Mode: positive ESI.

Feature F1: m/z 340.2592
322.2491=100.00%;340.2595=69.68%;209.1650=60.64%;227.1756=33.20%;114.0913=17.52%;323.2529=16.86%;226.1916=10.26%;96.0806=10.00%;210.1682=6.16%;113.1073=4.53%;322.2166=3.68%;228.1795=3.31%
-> Neutral losses: H2O to 322.2491. Likely O=C1CCCCCNC(=O)CCCCCNC(=O)CCCCCN1 (C18H33N3O3, [M+H]+). Class: Lactams. Retention 5.0 min.
Chance of each structure for C18H33N3O3 [M+H]+: O=C1CCCCCNC(=O)CCCCCNC(=O)CCCCCN1 75%; other 25%

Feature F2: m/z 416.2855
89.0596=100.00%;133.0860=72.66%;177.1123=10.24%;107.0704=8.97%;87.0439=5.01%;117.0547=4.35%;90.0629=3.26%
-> C18H42NO9+; most likely C18H38O9 as [M+NH4]+. No structure assigned. Class: Organooxygen compounds. Retention 5.1 min.
Chance of each structure for C18H38O9 [M+NH4]+: 3,6,9,12,15,18,21,24-octaoxahexacosan-1-ol, CCOCCOCCOCCOCCOCCOCCOCCOCCO 41%; other 59%

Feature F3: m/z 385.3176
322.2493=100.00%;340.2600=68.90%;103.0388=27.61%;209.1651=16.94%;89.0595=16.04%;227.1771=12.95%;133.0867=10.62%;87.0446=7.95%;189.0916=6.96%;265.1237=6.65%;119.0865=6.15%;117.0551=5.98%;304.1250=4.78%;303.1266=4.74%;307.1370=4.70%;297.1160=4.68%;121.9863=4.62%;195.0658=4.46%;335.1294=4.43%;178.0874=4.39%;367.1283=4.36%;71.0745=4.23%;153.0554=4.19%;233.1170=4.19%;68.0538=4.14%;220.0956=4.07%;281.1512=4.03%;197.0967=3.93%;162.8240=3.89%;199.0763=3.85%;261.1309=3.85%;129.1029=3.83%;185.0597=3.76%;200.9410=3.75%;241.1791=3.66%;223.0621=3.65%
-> Neutral losses: C2H7N to 340.2600. Low-mass fragments fit 103.0388 C4H7O3+, 89.0595 C4H9O2+. Retention 5.2 min.

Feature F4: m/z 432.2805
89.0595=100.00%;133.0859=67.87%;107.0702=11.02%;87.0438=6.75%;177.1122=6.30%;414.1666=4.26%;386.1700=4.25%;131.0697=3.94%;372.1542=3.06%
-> Likely Nonaethylene glycol, OCCOCCOCCOCCOCCOCCOCCOCCOCCO (C18H38O10, [M+NH4]+). Class: Organooxygen compounds. Retention 5.3 min.
Chance of each structure for C18H38O10 [M+NH4]+: Nonaethylene glycol, OCCOCCOCCOCCOCCOCCOCCOCCOCCO 85%; other 15%

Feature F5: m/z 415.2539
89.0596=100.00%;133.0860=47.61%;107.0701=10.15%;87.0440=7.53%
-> Likely Nonaethylene glycol, OCCOCCOCCOCCOCCOCCOCCOCCOCCO (C18H38O10, [M+H]+). Class: Organooxygen compounds. Retention 5.6 min.
Chance of each structure for C18H38O10 [M+H]+: Nonaethylene glycol, OCCOCCOCCOCCOCCOCCOCCOCCOCCO 82%; other 18%

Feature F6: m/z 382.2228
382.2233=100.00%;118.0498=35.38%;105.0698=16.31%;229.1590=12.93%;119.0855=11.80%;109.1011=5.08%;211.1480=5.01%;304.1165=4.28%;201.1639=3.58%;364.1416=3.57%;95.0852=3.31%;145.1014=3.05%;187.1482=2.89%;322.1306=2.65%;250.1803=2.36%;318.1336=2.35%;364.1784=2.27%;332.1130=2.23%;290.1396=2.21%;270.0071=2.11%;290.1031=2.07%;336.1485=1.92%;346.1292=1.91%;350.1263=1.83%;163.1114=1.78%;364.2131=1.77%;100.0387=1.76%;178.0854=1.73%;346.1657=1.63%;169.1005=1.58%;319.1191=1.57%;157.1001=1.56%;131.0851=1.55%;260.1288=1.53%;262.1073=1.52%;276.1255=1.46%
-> Best ion formula, uncertain: C20H32NO6+. Retention 5.7 min.

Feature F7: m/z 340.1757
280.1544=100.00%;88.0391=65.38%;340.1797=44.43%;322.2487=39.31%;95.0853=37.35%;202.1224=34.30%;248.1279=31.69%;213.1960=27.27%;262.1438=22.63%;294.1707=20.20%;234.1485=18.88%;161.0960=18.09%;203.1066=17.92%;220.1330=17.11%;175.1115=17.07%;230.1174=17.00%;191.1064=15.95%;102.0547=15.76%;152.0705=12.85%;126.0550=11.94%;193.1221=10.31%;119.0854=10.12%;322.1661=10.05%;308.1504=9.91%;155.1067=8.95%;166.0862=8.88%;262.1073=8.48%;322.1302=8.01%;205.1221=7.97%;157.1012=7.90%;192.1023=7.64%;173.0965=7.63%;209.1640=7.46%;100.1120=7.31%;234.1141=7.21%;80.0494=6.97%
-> Neutral losses: H2O to 322.1661, CH2O2 to 294.1707, C2H4O2 to 280.1544. C17H26NO6+; most likely C17H25NO6 as [M+H]+. No structure assigned. Class: Carboxylic acids and derivatives. Retention 5.7 min.

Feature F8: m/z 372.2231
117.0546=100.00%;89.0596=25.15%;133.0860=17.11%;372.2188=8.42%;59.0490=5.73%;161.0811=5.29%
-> Likely COC(=O)COCCOCCOCCOCCOCCOCCO (C15H30O9, [M+NH4]+). Class: Carboxylic acids and derivatives. Retention 5.9 min.
Chance of each structure for C15H30O9 [M+NH4]+: COC(=O)COCCOCCOCCOCCOCCOCCO 73%; O=C(O)CCOCCOCCOCCOCCOCCOCCO 5%; other 22%

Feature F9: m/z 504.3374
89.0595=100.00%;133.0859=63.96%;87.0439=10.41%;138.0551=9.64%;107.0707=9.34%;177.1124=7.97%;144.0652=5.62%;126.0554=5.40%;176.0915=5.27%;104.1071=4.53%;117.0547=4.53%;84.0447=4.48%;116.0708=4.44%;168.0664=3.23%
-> C22H50NO11+; most likely C22H46O11 as [M+NH4]+. No structure assigned. Class: Organooxygen compounds. Retention 6.0 min.
Chance of each structure for C22H46O11 [M+NH4]+: CCOCCOCCOCCOCCOCCOCCOCCOCCOCCOCCO 10%; OCCOCCOCCOCCOCCCCOCCOCCOCCOCCOCCO 7%; other 83%

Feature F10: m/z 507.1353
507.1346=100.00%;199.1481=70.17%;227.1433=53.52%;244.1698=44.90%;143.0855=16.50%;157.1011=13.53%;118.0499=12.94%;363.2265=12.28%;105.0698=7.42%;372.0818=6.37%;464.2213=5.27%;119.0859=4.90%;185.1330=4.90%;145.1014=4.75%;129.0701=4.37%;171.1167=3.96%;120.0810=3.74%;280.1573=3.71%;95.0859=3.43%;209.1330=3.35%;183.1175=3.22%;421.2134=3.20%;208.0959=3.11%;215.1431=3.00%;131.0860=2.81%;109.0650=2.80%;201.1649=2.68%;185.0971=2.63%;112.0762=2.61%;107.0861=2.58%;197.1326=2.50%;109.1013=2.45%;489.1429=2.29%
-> Low-mass fragments fit 157.1011 C12H13+, 143.0855 C11H11+, 118.0499 C4H8NO3+. Retention 6.0 min.

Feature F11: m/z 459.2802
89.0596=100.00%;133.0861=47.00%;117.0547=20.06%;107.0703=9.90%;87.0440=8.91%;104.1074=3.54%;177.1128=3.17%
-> Likely decaethylene glycol, OCCOCCOCCOCCOCCOCCOCCOCCOCCOCCO (C20H42O11, [M+H]+). Class: Organooxygen compounds. Retention 6.1 min.
Chance of each structure for C20H42O11 [M+H]+: decaethylene glycol, OCCOCCOCCOCCOCCOCCOCCOCCOCCOCCO 77%; other 23%

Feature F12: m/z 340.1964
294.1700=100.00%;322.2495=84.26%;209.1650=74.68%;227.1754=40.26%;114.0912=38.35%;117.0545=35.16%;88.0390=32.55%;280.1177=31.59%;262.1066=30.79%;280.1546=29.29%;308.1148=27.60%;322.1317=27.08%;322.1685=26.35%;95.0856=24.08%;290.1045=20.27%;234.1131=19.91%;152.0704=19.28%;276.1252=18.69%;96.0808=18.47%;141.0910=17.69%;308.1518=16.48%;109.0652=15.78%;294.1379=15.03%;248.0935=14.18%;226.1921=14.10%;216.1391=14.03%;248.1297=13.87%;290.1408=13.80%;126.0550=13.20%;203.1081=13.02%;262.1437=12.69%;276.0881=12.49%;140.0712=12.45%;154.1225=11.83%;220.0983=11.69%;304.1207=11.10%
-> Low-mass fragments fit 117.0545 C5H9O3+, 114.0912 C6H12NO+, 88.0390 C3H6NO2+. Retention 6.3 min.

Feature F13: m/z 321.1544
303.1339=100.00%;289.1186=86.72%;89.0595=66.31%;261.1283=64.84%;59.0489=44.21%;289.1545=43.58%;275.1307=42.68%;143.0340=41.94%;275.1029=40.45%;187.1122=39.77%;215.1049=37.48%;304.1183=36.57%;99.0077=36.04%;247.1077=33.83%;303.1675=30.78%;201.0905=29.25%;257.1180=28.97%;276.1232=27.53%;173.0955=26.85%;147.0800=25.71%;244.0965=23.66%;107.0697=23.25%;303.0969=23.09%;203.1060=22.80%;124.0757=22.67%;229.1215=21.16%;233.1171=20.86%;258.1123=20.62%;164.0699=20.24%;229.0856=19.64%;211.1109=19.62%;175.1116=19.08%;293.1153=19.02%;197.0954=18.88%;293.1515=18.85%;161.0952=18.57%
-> C14H25O8+; most likely C14H24O8 as [M+H]+. No structure assigned. Retention 6.3 min.

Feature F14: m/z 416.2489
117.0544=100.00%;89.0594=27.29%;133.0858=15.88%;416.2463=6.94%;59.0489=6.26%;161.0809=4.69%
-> Likely COC(=O)COCCOCCOCCOCCOCCOCCOCCO (C17H34O10, [M+NH4]+). Class: Carboxylic acids and derivatives. Retention 6.5 min.
Chance of each structure for C17H34O10 [M+NH4]+: COC(=O)COCCOCCOCCOCCOCCOCCOCCO 70%; O=C(O)CCOCCOCCOCCOCCOCCOCCOCCO 4%; other 26%

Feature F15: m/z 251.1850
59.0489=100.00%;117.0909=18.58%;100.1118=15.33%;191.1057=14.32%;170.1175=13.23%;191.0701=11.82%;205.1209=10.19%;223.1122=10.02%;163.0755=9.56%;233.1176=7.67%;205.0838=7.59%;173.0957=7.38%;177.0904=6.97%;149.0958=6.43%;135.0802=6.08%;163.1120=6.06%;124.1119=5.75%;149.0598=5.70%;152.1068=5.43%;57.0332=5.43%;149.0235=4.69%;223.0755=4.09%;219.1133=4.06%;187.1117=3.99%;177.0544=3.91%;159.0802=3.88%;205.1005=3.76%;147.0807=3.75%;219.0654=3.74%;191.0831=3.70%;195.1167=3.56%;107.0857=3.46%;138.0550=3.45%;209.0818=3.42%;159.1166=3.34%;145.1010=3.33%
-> Tentatively Tetrapropylene glycol, CC(O)COC(C)COC(C)COC(C)CO (C12H26O5, [M+H]+). Class: Organooxygen compounds. Retention 6.6 min.
Chance of each structure for C12H26O5 [M+H]+: Tetrapropylene glycol, CC(O)COC(C)COC(C)COC(C)CO 68%; other 32%

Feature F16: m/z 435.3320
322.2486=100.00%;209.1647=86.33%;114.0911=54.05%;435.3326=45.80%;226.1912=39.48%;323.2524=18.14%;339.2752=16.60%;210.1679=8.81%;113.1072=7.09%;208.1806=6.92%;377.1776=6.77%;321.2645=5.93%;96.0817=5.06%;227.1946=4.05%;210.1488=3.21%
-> Best ion formula, uncertain: C24H43N4O3+. Retention 6.6 min.

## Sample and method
Source given for the study: environmental samples
Instrument: Q Exactive
Preparation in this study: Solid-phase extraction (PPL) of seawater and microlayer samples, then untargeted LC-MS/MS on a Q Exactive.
Setting: seaspray mesocosm
Extract: solid-phase extraction (PPL)
Material: total organic matter
Dataset: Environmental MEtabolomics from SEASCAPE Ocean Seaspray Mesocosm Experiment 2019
